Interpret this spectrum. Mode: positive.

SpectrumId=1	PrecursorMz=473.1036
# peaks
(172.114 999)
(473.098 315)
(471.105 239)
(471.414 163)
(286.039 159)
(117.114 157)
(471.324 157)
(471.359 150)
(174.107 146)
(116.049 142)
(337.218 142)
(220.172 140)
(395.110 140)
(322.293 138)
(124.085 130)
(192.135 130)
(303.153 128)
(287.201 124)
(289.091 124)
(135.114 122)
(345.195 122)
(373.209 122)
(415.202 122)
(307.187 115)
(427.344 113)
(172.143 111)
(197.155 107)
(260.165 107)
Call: Fragments with one fitting formula: 172.143 C8H18N3O+, 117.114 C4H13N4+, 116.049 C8H6N+. Eluted at 12.2 min.

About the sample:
Sample origin: Pseudomonas aeruginosa
Acquired on: maXis
Study design: Pseudomonas aeruginosa strains were grown as cultures with or without bicarbonate, and the agar medium was sampled at positions through its depth and width (3D sectioning) for metabolomics. The design compares several strains (PAO1, PA14, and two cystic fibrosis isolates) with and without bicarbonate, along with medium controls.
This injection: treatment: bicarbonate; strain: PAO1
Project: Bicarbonate and Pseudomonas 3D
